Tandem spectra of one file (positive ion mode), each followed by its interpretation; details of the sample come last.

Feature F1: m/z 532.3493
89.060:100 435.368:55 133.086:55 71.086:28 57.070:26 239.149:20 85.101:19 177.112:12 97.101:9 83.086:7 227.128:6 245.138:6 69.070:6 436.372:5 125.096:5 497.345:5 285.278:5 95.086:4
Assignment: [M+NH4]+ of C24H50O9S; a weak lead is CCCCCCCCCCCCCCOCCOCCOCCOCCOCCOS(=O)(=O)O or something close to it. Likely class: Organic sulfuric acids and derivatives. Estimated probability 0.68. RT = 332 s.
Peak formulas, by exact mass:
- 57.070: C4H9+
- 69.070: C5H9+
- 71.086: C5H11+
- 83.086: C6H11+
- 85.101: C6H13+
- 89.060: C4H9O2+
- 95.086: C7H11+
- 97.101: C7H13+
- 177.112: C8H17O4+
- 227.128: C12H19O4+
- 239.149: C10H23O6+
- 245.138: C12H21O5+
- 285.278: C18H37O2+
- 435.368: C24H51O6+ loss of H3NO3S
Chance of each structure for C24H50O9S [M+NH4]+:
- CCCCCCCCCCCCCCOCCOCCOCCOCCOCCOS(=O)(=O)O, p=0.68
- not listed, p=0.32

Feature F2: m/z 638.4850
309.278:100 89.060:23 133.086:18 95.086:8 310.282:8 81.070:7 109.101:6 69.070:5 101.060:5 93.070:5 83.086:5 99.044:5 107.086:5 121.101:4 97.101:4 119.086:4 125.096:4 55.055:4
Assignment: Tentative formulas, best first: C33H68NO10+ 0.19. By mass alone: 109.101 C8H13+, 95.086 C7H11+, 89.060 C4H9O2+, 81.070 C6H9+, 69.070 C5H9+. Often a marker: 89.060 (polyethylene glycol unit); isomers are possible. RT = 344 s

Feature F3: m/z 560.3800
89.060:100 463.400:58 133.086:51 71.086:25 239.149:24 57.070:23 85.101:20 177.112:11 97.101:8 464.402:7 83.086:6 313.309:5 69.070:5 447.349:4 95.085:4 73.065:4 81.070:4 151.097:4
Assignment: [M+NH4]+ of C26H54O9S; a weak lead is CCCCCCCCCCCCCCCCOCCOCCOCCOCCOCCOS(=O)(=O)O or something close to it. Likely class: Organic sulfuric acids and derivatives. Estimated probability 0.52. RT = 354 s.
Peak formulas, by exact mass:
- 57.070: C4H9+
- 69.070: C5H9+
- 71.086: C5H11+
- 73.065: C4H9O+
- 81.070: C6H9+
- 83.086: C6H11+
- 85.101: C6H13+
- 89.060: C4H9O2+
- 95.085: C7H11+
- 97.101: C7H13+
- 177.112: C8H17O4+
- 239.149: C10H23O6+
- 313.309: C20H41O2+
- 447.349: C25H51O4S+
- 463.400: C26H55O6+ loss of H3NO3S
Chance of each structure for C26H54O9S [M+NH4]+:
- CCCCCCCCCCCCCCCCOCCOCCOCCOCCOCCOS(=O)(=O)O, p=0.52
- CCCCCCCCC(CCCCCC)COCCOCCOCCOCCOCCOS(=O)(=O)O, p=0.05
- not listed, p=0.43

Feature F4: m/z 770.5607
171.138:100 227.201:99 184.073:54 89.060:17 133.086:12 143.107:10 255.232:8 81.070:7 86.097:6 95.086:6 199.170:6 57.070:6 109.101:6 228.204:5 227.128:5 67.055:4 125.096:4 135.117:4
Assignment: By mass alone: 143.107 C8H15O2+, 109.101 C8H13+, 95.086 C7H11+, 89.060 C4H9O2+, 86.097 C5H12N+, 81.070 C6H9+, 57.070 C4H9+. Often a marker: 89.060 (polyethylene glycol unit); isomers are possible. RT = 349 s

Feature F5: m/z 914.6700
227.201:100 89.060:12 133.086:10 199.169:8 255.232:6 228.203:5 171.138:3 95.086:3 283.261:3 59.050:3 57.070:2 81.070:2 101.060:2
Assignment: By mass alone: 89.060 C4H9O2+. RT = 373 s

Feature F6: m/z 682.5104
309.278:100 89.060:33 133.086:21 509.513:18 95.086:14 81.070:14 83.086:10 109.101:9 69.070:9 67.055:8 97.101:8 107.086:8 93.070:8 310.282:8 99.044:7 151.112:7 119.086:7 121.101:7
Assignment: Tentative composition C35H72NO11+. This ion alone may not settle the call. Estimated probability 0.63. RT = 344 s.
Peak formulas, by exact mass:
- 67.055: C5H7+
- 69.070: C5H9+
- 81.070: C6H9+
- 83.086: C6H11+
- 89.060: C4H9O2+
- 93.070: C7H9+
- 95.086: C7H11+
- 97.101: C7H13+
- 99.044: C5H7O2+
- 107.086: C8H11+
- 109.101: C8H13+
- 119.086: C9H11+
- 151.112: C10H15O+
- 309.278: C20H37O2+

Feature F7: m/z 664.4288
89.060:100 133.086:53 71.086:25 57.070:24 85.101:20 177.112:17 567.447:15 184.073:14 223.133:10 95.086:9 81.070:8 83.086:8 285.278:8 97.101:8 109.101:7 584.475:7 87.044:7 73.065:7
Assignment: [M+NH4]+ of C30H62O12S; a weak lead is CCCCCCCCCCCCCCOCCOCCOCCOCCOCCOCCOCCOCCOS(=O)(=O)O or something close to it. Likely class: Organic sulfuric acids and derivatives. Estimated probability 0.65. RT = 334 s.
Peak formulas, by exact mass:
- 57.070: C4H9+
- 71.086: C5H11+
- 73.065: C4H9O+
- 81.070: C6H9+
- 83.086: C6H11+
- 85.101: C6H13+
- 87.044: C4H7O2+
- 89.060: C4H9O2+
- 95.086: C7H11+
- 97.101: C7H13+
- 109.101: C8H13+
- 177.112: C8H17O4+
- 184.073: C9H12O4+•
- 223.133: C13H19O3+
- 285.278: C18H37O2+
- 567.447: C30H63O9+ loss of H3NO3S
Chance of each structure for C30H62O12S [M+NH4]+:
- CCCCCCCCCCCCCCOCCOCCOCCOCCOCCOCCOCCOCCOS(=O)(=O)O, p=0.65
- not listed, p=0.35

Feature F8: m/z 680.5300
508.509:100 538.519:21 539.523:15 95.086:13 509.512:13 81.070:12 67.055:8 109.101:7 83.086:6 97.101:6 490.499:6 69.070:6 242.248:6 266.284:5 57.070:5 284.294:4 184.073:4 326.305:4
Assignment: By mass alone: 109.101 C8H13+, 97.101 C7H13+, 95.086 C7H11+, 83.086 C6H11+, 81.070 C6H9+, 69.070 C5H9+, 67.055 C5H7+. RT = 330 s

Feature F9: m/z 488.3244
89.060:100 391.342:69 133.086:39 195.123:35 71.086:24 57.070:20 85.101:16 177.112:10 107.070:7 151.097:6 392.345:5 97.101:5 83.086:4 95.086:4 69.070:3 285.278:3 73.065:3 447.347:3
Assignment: [M+NH4]+ of C22H46O8S; probably CCCCCCCCCCCCCCOCCOCCOCCOCCOS(=O)(=O)O or a near isomer. Likely class: Organic sulfuric acids and derivatives. Estimated probability 0.73. RT = 330 s.
Peak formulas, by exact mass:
- 57.070: C4H9+
- 71.086: C5H11+
- 83.086: C6H11+
- 85.101: C6H13+
- 89.060: C4H9O2+
- 97.101: C7H13+
- 107.070: C4H11O3+
- 151.097: C6H15O4+
- 177.112: C8H17O4+
- 195.123: C8H19O5+
- 391.342: C22H47O5+ loss of H3NO3S
Chance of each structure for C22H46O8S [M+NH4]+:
- CCCCCCCCCCCCCCOCCOCCOCCOCCOS(=O)(=O)O, p=0.73
- not listed, p=0.27

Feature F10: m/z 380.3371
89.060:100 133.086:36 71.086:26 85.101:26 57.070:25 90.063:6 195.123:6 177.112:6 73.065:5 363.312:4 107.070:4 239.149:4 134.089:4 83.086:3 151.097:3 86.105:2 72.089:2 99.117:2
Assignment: [M+NH4]+ of C20H42O5; probably 3,6,9,12-Tetraoxatetracosan-1-ol, CCCCCCCCCCCCOCCOCCOCCOCCO or a near isomer. Likely class: Organooxygen compounds. Estimated probability 0.80. RT = 311 s.
Peak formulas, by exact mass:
- 57.070: C4H9+
- 71.086: C5H11+
- 73.065: C4H9O+
- 85.101: C6H13+
- 195.123: C8H19O5+
- 363.312: C20H43O5+ loss of NH3
Chance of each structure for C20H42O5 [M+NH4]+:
- 3,6,9,12-Tetraoxatetracosan-1-ol, CCCCCCCCCCCCOCCOCCOCCOCCO, p=0.80
- 2-[2-[2-[2-(5-methylundecoxy)ethoxy]ethoxy]ethoxy]ethanol, CCCCCCC(C)CCCCOCCOCCOCCOCCO, p=0.05
- not listed, p=0.15

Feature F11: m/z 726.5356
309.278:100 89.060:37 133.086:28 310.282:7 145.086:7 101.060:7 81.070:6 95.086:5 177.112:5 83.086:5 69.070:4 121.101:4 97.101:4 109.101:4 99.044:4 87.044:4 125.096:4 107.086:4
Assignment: Tentative composition C37H76NO12+. Estimated probability 0.51. RT = 342 s.
Peak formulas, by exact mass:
- 69.070: C5H9+
- 81.070: C6H9+
- 83.086: C6H11+
- 89.060: C4H9O2+
- 95.086: C7H11+
- 97.101: C7H13+
- 101.060: C5H9O2+
- 145.086: C7H13O3+
- 177.112: C8H17O4+
- 309.278: C20H37O2+

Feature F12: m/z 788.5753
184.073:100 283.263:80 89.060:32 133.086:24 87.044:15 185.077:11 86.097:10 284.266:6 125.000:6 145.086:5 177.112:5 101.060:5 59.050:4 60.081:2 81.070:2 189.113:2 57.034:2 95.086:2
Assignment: By mass alone: 89.060 C4H9O2+, 87.044 C4H7O2+, 86.097 C5H12N+. Often a marker: 89.060 (polyethylene glycol unit); isomers are possible. RT = 340 s

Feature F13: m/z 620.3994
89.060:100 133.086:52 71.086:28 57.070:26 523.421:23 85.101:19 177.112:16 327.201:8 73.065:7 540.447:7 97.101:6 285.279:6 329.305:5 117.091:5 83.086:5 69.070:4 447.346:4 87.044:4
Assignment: [M+NH4]+ of C28H58O11S; a weak lead is CCCCCCCCCCCCCCOCCOCCOCCOCCOCCOCCOCCOS(=O)(=O)O or something close to it. Likely class: Organic sulfuric acids and derivatives. Estimated probability 0.64. RT = 332 s.
Peak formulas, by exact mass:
- 57.070: C4H9+
- 69.070: C5H9+
- 71.086: C5H11+
- 73.065: C4H9O+
- 83.086: C6H11+
- 85.101: C6H13+
- 89.060: C4H9O2+
- 97.101: C7H13+
- 117.091: C6H13O2+
- 177.112: C8H17O4+
- 285.279: C18H37O2+
- 327.201: C14H31O8+
- 329.305: C20H41O3+
- 523.421: C28H59O8+ loss of H3NO3S
Chance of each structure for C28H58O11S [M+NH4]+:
- CCCCCCCCCCCCCCOCCOCCOCCOCCOCCOCCOCCOS(=O)(=O)O, p=0.64
- not listed, p=0.36

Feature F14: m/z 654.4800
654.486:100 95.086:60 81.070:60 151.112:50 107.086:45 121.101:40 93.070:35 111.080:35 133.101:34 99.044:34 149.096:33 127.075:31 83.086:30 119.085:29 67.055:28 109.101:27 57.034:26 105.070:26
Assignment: Tentative formulas, best first: C33H68NO11+ 0.11. By mass alone: 151.112 C10H15O+, 149.096 C10H13O+, 119.085 C9H11+, 109.101 C8H13+, 107.086 C8H11+, 105.070 C8H9+, 99.044 C5H7O2+, 95.086 C7H11+, 93.070 C7H9+, 83.086 C6H11+, 81.070 C6H9+, 67.055 C5H7+, 57.034 C3H5O+. RT = 375 s

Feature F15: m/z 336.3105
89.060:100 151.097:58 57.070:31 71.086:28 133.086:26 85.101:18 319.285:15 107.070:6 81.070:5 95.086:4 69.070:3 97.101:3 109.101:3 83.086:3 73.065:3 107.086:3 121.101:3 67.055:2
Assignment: [M+NH4]+ of C18H38O4; probably Triethylene Glycol Monododecyl Ether, CCCCCCCCCCCCOCCOCCOCCO or a near isomer. Likely class: Organooxygen compounds. Estimated probability 0.79. RT = 309 s.
Peak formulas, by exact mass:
- 57.070: C4H9+
- 71.086: C5H11+
- 81.070: C6H9+
- 85.101: C6H13+
- 95.086: C7H11+
- 107.070: C4H11O3+
- 151.097: C6H15O4+
- 319.285: C18H39O4+ loss of NH3
Chance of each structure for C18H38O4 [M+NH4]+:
- Triethylene Glycol Monododecyl Ether, CCCCCCCCCCCCOCCOCCOCCO, p=0.79
- 2-[2-[2-(10-methylundecoxy)ethoxy]ethoxy]ethanol, CC(C)CCCCCCCCCOCCOCCOCCO, p=0.03
- not listed, p=0.18

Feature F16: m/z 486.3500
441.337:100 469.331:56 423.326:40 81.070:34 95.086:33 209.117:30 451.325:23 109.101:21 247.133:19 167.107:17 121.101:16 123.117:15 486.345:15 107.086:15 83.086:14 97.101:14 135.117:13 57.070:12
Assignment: By mass alone: 135.117 C10H15+, 123.117 C9H15+, 109.101 C8H13+, 107.086 C8H11+, 97.101 C7H13+, 95.086 C7H11+, 83.086 C6H11+, 81.070 C6H9+, 57.070 C4H9+. RT = 347 s

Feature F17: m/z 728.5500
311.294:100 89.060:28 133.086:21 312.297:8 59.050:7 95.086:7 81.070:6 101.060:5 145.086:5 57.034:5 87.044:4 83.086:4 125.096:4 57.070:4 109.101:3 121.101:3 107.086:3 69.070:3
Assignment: Tentative formulas, best first: C37H78NO12+ 0.12. By mass alone: 101.060 C5H9O2+, 95.086 C7H11+, 89.060 C4H9O2+, 81.070 C6H9+, 59.050 C3H7O+. Often a marker: 89.060 (polyethylene glycol unit); isomers are possible. RT = 353 s

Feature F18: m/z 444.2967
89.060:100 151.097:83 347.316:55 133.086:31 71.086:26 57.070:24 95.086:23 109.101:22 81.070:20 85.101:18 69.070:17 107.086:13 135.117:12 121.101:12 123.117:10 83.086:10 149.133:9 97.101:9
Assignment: [M+NH4]+ of C20H42O7S; a weak lead is 2-[2-(2-tetradecoxyethoxy)ethoxy]ethyl hydrogen sulfate, CCCCCCCCCCCCCCOCCOCCOCCOS(=O)(=O)O or something close to it. Estimated probability 0.58. RT = 329 s.
Peak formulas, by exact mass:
- 57.070: C4H9+
- 69.070: C5H9+
- 71.086: C5H11+
- 81.070: C6H9+
- 83.086: C6H11+
- 85.101: C6H13+
- 89.060: C4H9O2+
- 95.086: C7H11+
- 97.101: C7H13+
- 107.086: C8H11+
- 109.101: C8H13+
- 123.117: C9H15+
- 135.117: C10H15+
- 149.133: C11H17+
- 151.097: C6H15O4+
- 347.316: C20H43O4+ loss of H3NO3S
Chance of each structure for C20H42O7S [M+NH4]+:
- 2-[2-(2-tetradecoxyethoxy)ethoxy]ethyl hydrogen sulfate, CCCCCCCCCCCCCCOCCOCCOCCOS(=O)(=O)O, p=0.58
- not listed, p=0.42

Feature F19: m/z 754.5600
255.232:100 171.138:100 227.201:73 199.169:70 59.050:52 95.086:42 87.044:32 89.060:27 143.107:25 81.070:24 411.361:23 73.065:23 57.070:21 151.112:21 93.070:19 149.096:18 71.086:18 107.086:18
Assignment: By mass alone: 151.112 C10H15O+, 107.086 C8H11+, 95.086 C7H11+, 93.070 C7H9+, 89.060 C4H9O2+, 87.044 C4H7O2+, 81.070 C6H9+, 73.065 C4H9O+, 71.086 C5H11+, 59.050 C3H7O+, 57.070 C4H9+. Often a marker: 89.060 (polyethylene glycol unit); isomers are possible. RT = 363 s

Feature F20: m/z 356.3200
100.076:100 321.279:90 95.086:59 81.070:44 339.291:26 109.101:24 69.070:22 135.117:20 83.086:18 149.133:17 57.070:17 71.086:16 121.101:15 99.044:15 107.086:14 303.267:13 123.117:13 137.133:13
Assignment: By mass alone: 149.133 C11H17+, 137.133 C10H17+, 135.117 C10H15+, 123.117 C9H15+, 109.101 C8H13+, 107.086 C8H11+, 100.076 C5H10NO+, 99.044 C5H7O2+, 95.086 C7H11+, 83.086 C6H11+, 81.070 C6H9+, 71.086 C5H11+, 69.070 C5H9+, 57.070 C4H9+. RT = 335 s

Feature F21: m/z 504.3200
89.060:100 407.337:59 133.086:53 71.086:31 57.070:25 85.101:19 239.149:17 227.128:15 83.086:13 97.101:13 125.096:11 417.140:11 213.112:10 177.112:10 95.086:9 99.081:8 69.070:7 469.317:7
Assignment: [M+NH4]+ of C22H46O9S; a weak lead is C12-alkyl-5-ethoxy-sulfate, CCCCCCCCCCCCOCCOCCOCCOCCOCCOS(=O)(=O)O or something close to it. Likely class: Organic sulfuric acids and derivatives. Estimated probability 0.68. RT = 313 s.
Peak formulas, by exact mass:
- 57.070: C4H9+
- 69.070: C5H9+
- 71.086: C5H11+
- 83.086: C6H11+
- 85.101: C6H13+
- 89.060: C4H9O2+
- 95.086: C7H11+
- 97.101: C7H13+
- 99.081: C6H11O+
- 177.112: C8H17O4+
- 213.112: C11H17O4+
- 227.128: C12H19O4+
- 239.149: C10H23O6+
- 407.337: C22H47O6+ loss of H3NO3S
Chance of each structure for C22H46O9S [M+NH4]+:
- C12-alkyl-5-ethoxy-sulfate, CCCCCCCCCCCCOCCOCCOCCOCCOCCOS(=O)(=O)O, p=0.68
- not listed, p=0.32

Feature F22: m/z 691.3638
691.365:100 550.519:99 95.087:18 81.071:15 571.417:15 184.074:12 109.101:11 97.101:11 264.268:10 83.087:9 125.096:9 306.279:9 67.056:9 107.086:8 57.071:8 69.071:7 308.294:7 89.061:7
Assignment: By mass alone: 109.101 C8H13+, 107.086 C8H11+, 97.101 C7H13+. RT = 333 s

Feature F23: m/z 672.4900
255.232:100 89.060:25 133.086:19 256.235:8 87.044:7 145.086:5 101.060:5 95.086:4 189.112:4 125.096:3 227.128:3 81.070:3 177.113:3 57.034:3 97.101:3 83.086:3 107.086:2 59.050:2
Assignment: Tentative composition C33H70NO12+. Estimated probability 0.51. RT = 327 s.
Peak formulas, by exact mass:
- 87.044: C4H7O2+
- 89.060: C4H9O2+
- 101.060: C5H9O2+
- 145.086: C7H13O3+
- 255.232: C16H31O2+

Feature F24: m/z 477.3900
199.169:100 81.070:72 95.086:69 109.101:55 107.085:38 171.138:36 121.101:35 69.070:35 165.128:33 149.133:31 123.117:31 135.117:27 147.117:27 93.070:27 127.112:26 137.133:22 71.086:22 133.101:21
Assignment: Tentative formulas, best first: C25H53N2O6+ 0.13. By mass alone: 165.128 C11H17O+, 149.133 C11H17+, 147.117 C11H15+, 137.133 C10H17+, 135.117 C10H15+, 127.112 C8H15O+, 123.117 C9H15+, 109.101 C8H13+, 107.085 C8H11+, 95.086 C7H11+, 93.070 C7H9+, 81.070 C6H9+, 71.086 C5H11+, 69.070 C5H9+. RT = 357 s

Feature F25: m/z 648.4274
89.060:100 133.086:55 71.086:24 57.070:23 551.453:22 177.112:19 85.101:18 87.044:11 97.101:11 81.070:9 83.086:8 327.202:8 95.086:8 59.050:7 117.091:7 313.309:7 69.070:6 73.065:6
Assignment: Tentative composition C33H62NO11+. The call may need more than this one scan. Estimated probability 0.66. RT = 357 s.
Peak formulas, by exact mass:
- 57.070: C4H9+
- 59.050: C3H7O+
- 69.070: C5H9+
- 71.086: C5H11+
- 73.065: C4H9O+
- 81.070: C6H9+
- 83.086: C6H11+
- 85.101: C6H13+
- 87.044: C4H7O2+
- 89.060: C4H9O2+
- 95.086: C7H11+
- 97.101: C7H13+
- 117.091: C6H13O2+
- 177.112: C8H17O4+
- 313.309: C20H41O2+
- 327.202: C14H31O8+

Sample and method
Organism: Homo sapiens
Instrument: Q Exactive
Preparation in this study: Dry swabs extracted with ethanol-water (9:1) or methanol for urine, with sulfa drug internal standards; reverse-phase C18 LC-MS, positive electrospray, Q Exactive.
Extract: ethanol-water (9:1)
Method: C18 positive ESI, Q Exactive
Clinical group: healthy
Material: vagina
Study: Amerindians UrbanizationGradient
Keywords: feces, urine, skin, urban
Accession: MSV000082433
